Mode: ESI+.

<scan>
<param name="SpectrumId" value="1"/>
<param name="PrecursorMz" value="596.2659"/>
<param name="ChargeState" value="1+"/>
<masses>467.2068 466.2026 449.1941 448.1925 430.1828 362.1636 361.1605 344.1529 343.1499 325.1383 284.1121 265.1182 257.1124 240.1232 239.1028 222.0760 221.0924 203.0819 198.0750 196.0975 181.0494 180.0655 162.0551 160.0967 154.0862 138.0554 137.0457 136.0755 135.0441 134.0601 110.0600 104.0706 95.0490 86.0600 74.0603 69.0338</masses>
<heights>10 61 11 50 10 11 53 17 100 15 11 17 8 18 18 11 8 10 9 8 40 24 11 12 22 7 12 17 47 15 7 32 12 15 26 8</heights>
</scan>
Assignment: By mass alone: 160.0967 C7H14NO3+, 154.0862 C8H12NO2+, 138.0554 C7H8NO2+, 110.0600 C6H8NO+, 104.0706 C4H10NO2+, 95.0490 C6H7O+, 86.0600 C4H8NO+, 74.0603 C3H8NO+, 69.0338 C4H5O+. Ranked ion formulas (unconfirmed): C24H42N3O14+ (93% of fragment height). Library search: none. Elutes at 0.4 min.

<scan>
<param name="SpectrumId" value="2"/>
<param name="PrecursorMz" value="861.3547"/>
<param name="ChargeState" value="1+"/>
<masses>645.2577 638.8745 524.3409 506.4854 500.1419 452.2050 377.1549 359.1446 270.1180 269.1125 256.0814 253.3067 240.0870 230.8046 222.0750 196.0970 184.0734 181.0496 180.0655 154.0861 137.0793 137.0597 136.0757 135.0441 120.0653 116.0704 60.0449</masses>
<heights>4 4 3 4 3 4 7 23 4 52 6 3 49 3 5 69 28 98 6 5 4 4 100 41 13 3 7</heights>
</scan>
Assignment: By mass alone: 136.0757 C8H10NO+, 120.0653 C4H10NO3+, 60.0449 C2H6NO+. No formula scored well. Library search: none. Elutes at 0.6 min.

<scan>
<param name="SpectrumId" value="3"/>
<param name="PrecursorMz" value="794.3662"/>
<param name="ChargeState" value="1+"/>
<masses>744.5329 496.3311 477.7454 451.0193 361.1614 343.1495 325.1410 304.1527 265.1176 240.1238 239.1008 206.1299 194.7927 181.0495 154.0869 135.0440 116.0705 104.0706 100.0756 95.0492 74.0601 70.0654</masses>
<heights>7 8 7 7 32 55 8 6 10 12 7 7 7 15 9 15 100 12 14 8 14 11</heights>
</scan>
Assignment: By mass alone: 154.0869 C8H12NO2+, 116.0705 C5H10NO2+, 104.0706 C4H10NO2+, 100.0756 C5H10NO+, 95.0492 C6H7O+, 74.0601 C3H8NO+, 70.0654 C4H8N+. No formula scored well. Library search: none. Elutes at 0.6 min.

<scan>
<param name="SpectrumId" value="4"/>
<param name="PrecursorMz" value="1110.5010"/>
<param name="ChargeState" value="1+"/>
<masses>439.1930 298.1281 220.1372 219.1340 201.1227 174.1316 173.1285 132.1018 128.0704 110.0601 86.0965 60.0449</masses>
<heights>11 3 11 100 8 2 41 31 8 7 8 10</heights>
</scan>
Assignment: By mass alone: 173.1285 C8H17N2O2+, 132.1018 C6H14NO2+, 110.0601 C6H8NO+, 86.0965 C5H12N+, 60.0449 C2H6NO+. No formula scored well. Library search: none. Elutes at 0.6 min.

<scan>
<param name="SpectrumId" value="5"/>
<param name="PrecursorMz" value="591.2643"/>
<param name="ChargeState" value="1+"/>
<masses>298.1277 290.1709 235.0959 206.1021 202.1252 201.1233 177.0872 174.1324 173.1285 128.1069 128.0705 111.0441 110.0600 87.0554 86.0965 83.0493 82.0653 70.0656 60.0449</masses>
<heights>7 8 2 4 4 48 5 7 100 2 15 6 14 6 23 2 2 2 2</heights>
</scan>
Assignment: By mass alone: 173.1285 C8H17N2O2+, 111.0441 C6H7O2+, 110.0600 C6H8NO+, 87.0554 C3H7N2O+, 86.0965 C5H12N+. No formula scored well. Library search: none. Elutes at 0.6 min.

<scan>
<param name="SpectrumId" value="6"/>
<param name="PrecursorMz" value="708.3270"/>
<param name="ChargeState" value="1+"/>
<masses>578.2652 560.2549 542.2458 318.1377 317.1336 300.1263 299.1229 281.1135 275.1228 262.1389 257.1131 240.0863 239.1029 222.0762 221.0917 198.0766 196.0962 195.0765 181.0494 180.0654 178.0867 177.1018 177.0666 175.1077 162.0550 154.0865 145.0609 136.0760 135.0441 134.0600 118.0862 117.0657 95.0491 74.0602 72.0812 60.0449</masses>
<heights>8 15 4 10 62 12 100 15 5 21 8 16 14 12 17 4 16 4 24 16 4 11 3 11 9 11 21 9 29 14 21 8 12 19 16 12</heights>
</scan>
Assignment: By mass alone: 154.0865 C8H12NO2+, 145.0609 C5H9N2O3+, 136.0760 C8H10NO+, 118.0862 C5H12NO2+, 117.0657 C4H9N2O2+, 95.0491 C6H7O+, 74.0602 C3H8NO+, 72.0812 C4H10N+, 60.0449 C2H6NO+. No formula scored well. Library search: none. Elutes at 0.7 min.

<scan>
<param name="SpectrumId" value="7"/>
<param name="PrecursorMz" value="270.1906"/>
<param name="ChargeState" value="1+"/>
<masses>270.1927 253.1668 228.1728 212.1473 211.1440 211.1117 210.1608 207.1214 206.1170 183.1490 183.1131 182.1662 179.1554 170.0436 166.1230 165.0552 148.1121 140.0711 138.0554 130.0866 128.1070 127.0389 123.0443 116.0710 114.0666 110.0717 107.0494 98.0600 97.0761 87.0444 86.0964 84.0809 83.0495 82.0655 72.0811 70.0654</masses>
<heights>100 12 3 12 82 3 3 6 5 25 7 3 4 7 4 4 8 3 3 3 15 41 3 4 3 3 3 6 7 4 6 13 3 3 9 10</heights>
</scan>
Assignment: Ion C12H24N5O2+, likely [M+H]+ of C12H23N5O2; structure open. Elutes at 0.7 min.
Candidates for C12H23N5O2 [M+H]+, with the chance of each: cyclo(L-Leu-Arg), CC(C)CC1NC(=O)C(CCCNC(=N)N)NC1=O 0.46; CCC(C)C1NC(=O)C(CCCNC(=N)N)NC1=O (in silico) 0.05; not listed 0.49
Peak assignments: 270.1927 precursor; 253.1668 C12H21N4O2+; 211.1440 C11H19N2O2+; 183.1490 C10H19N2O+; 183.1131 C9H15N2O2+; 182.1662 C10H20N3+; 166.1230 C10H16NO+; 148.1121 C10H14N+; 128.1070 C7H14NO+; 116.0710 C5H10NO2+; 98.0600 C5H8NO+; 97.0761 C5H9N2+; 87.0444 C4H7O2+; 86.0964 C5H12N+; 84.0809 C5H10N+; 72.0811 C4H10N+; 70.0654 C4H8N+

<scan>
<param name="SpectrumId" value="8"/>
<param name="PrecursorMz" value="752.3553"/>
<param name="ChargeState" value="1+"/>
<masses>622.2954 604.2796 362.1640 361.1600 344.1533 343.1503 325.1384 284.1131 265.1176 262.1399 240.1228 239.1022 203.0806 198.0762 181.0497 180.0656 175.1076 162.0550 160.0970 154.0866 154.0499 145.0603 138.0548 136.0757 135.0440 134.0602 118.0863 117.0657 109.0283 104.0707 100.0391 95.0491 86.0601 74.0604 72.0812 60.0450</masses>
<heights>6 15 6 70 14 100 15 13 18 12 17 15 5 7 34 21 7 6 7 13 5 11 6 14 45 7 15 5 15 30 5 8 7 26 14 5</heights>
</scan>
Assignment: By mass alone: 160.0970 C7H14NO3+, 154.0866 C8H12NO2+, 145.0603 C5H9N2O3+, 138.0548 C7H8NO2+, 136.0757 C8H10NO+, 118.0863 C5H12NO2+, 117.0657 C4H9N2O2+, 109.0283 C6H5O2+, 104.0707 C4H10NO2+, 95.0491 C6H7O+, 86.0601 C4H8NO+, 74.0604 C3H8NO+, 72.0812 C4H10N+. No formula scored well. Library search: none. Elutes at 0.8 min.

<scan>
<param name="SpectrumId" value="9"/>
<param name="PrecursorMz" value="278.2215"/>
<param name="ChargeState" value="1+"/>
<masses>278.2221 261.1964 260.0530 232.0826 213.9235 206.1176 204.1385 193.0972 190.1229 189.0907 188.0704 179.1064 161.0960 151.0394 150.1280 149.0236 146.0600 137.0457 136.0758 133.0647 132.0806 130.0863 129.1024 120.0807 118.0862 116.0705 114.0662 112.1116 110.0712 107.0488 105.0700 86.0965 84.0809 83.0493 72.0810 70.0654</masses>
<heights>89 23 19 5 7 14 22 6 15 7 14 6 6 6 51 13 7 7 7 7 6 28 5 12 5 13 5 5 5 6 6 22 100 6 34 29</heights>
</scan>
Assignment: Ranked ion formulas (unconfirmed): C16H28N3O+ (66% of fragment height). Top candidate: [M+H]+ of C16H27N3O. If C16H28N3O+: main product ions: 261.1964 C16H25N2O+, 204.1385 C13H18NO+, 190.1229 C12H16NO+, 161.0960 C11H13O+, 150.1280 C10H16N+, 146.0600 C9H8NO+, 136.0758 C8H10NO+, 133.0647 C9H9O+, 132.0806 C9H10N+, 129.1024 C6H13N2O+, 120.0807 C8H10N+, 114.0662 C4H8N3O+, 112.1116 C7H14N+, 110.0712 C5H8N3+, 107.0488 C7H7O+, 105.0700 C8H9+, 86.0965 C5H12N+, 84.0809 C5H10N+, 83.0493 C5H7O+, 72.0810 C4H10N+, 70.0654 C4H8N+. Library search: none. Elutes at 1.0 min.

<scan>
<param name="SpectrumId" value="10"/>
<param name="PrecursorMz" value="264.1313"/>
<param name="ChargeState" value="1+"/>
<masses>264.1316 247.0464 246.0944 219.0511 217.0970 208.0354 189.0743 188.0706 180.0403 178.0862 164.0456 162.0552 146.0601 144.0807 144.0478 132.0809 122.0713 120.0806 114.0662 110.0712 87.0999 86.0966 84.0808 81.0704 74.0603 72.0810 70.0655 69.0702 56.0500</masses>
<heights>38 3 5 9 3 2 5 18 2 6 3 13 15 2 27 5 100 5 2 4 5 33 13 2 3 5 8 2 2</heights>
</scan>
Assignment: Ion C11H19N3NaO3+, likely [M+Na]+ of C11H19N3O3; structure open. Likely class: Carboxylic acids and derivatives. This ion alone may not settle the call. Elutes at 1.1 min.
Peak assignments: 264.1316 precursor; 178.0862 C10H12NO2+; 162.0552 C9H8NO2+; 146.0601 C9H8NO+; 132.0809 C9H10N+; 122.0713 C6H8N3+; 120.0806 C8H10N+; 110.0712 C5H8N3+; 86.0966 C5H12N+; 84.0808 C5H10N+; 72.0810 C4H10N+; 70.0655 C4H8N+

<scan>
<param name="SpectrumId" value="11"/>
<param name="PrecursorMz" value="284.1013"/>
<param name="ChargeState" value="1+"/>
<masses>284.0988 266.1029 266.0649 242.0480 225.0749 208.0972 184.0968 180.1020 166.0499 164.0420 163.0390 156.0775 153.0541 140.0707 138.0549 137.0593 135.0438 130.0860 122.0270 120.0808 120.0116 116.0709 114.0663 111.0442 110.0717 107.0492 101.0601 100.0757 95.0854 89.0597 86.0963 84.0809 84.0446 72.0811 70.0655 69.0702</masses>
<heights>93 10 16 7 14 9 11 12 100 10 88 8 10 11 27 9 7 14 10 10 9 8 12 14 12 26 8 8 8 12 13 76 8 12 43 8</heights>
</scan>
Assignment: By mass alone: 140.0707 C7H10NO2+, 138.0549 C7H8NO2+, 120.0808 C8H10N+, 116.0709 C5H10NO2+, 114.0663 C4H8N3O+, 111.0442 C6H7O2+, 107.0492 C7H7O+, 101.0601 C5H9O2+, 100.0757 C5H10NO+, 95.0854 C7H11+, 89.0597 C4H9O2+, 86.0963 C5H12N+, 84.0809 C5H10N+, 84.0446 C4H6NO+, 72.0811 C4H10N+, 70.0655 C4H8N+, 69.0702 C5H9+. No formula scored well. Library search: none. Elutes at 1.2 min.

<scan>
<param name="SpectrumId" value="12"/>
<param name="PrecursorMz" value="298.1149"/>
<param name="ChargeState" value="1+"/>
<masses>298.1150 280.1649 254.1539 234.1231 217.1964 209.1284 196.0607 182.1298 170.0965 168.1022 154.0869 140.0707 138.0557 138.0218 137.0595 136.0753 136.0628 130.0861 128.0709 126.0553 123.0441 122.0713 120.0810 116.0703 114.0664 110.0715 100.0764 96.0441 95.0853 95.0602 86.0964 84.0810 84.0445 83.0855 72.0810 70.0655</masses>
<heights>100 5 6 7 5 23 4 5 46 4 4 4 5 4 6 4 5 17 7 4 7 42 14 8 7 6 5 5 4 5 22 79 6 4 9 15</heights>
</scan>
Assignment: Best ion formula, uncertain: C14H17N3NaO3+. This ion alone may not settle the call. Elutes at 1.2 min.
Peak assignments: 298.1150 precursor; 234.1231 C12H16N3O2+; 170.0965 C12H12N+; 168.1022 C9H14NO2+; 154.0869 C8H12NO2+; 140.0707 C7H10NO2+; 138.0557 C7H8NO2+; 137.0595 C8H9O2+; 136.0753 C8H10NO+; 130.0861 C6H12NO2+; 128.0709 C6H10NO2+; 126.0553 C6H8NO2+; 123.0441 C7H7O2+; 122.0713 C6H8N3+; 120.0810 C8H10N+; 116.0703 C5H10NO2+; 114.0664 C4H8N3O+; 110.0715 C5H8N3+; 100.0764 C5H10NO+; 96.0441 C5H6NO+; 95.0853 C7H11+; 95.0602 C5H7N2+; 86.0964 C5H12N+; 84.0810 C5H10N+; 84.0445 C4H6NO+; 83.0855 C6H11+; 72.0810 C4H10N+; 70.0655 C4H8N+

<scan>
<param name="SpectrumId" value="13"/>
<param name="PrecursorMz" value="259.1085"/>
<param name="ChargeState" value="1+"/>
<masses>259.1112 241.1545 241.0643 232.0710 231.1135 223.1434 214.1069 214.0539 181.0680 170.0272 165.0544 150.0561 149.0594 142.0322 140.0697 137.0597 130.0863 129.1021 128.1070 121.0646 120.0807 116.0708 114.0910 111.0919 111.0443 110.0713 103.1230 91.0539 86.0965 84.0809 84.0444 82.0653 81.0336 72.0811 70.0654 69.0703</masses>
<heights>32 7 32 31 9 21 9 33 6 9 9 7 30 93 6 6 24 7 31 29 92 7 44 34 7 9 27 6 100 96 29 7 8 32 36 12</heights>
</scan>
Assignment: By mass alone: 120.0807 C8H10N+, 111.0919 C6H11N2+, 111.0443 C6H7O2+, 110.0713 C5H8N3+, 103.1230 C5H15N2+, 91.0539 C7H7+, 84.0809 C5H10N+, 84.0444 C4H6NO+, 82.0653 C5H8N+, 81.0336 C5H5O+, 72.0811 C4H10N+, 70.0654 C4H8N+, 69.0703 C5H9+. No formula scored well. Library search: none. Elutes at 1.3 min.

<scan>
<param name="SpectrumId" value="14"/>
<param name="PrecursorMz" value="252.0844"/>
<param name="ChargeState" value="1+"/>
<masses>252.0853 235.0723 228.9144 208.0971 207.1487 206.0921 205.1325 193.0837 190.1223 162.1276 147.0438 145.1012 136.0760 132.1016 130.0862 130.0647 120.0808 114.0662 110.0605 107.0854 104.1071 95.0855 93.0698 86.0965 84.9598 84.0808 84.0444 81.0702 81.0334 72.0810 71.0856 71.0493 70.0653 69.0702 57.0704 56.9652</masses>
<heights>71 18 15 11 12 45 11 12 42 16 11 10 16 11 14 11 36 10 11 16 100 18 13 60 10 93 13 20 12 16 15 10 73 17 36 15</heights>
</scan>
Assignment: By mass alone: 136.0760 C8H10NO+, 130.0862 C6H12NO2+, 130.0647 C9H8N+, 120.0808 C8H10N+, 114.0662 C4H8N3O+, 110.0605 C6H8NO+, 95.0855 C7H11+, 93.0698 C7H9+, 86.0965 C5H12N+, 84.0808 C5H10N+, 84.0444 C4H6NO+, 81.0702 C6H9+, 81.0334 C5H5O+, 72.0810 C4H10N+, 71.0856 C5H11+, 71.0493 C4H7O+, 70.0653 C4H8N+, 69.0702 C5H9+, 57.0704 C4H9+. No formula scored well. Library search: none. Elutes at 1.3 min.

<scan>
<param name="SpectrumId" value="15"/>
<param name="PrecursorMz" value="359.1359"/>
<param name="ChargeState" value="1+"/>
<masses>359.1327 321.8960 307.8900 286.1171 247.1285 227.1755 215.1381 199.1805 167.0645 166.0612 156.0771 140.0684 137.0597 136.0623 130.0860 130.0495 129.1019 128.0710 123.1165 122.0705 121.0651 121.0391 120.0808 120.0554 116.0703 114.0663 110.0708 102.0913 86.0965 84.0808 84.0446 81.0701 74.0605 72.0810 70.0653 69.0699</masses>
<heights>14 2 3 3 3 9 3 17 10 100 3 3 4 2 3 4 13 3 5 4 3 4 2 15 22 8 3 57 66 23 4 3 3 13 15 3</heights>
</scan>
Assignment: By mass alone: 120.0554 C6H6N3+, 116.0703 C5H10NO2+, 114.0663 C4H8N3O+, 102.0913 C5H12NO+, 86.0965 C5H12N+, 84.0808 C5H10N+, 72.0810 C4H10N+, 70.0653 C4H8N+. No formula scored well. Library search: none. Elutes at 1.3 min.

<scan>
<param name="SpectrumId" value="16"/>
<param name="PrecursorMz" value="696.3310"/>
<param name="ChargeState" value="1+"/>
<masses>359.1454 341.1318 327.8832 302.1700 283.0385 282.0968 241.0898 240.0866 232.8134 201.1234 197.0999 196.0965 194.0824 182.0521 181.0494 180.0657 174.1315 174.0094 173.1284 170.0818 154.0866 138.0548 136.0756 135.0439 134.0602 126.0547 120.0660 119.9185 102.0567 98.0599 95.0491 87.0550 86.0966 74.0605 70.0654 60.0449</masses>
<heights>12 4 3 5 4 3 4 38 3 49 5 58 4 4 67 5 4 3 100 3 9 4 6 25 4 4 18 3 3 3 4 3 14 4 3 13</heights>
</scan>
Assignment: By mass alone: 173.1284 C8H17N2O2+, 154.0866 C8H12NO2+, 136.0756 C8H10NO+, 120.0660 C4H10NO3+, 86.0966 C5H12N+, 60.0449 C2H6NO+. No formula scored well. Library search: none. Elutes at 1.4 min.

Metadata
Sample origin: Mus musculus
Instrument: Q Exactive
Preparation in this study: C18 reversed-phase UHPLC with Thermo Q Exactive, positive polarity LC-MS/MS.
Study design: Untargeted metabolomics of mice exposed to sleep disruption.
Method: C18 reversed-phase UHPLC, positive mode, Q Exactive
Strain: C57BL/6N
Treatment: sleep disruption (group not specified)
Title: ONR MouseStudy
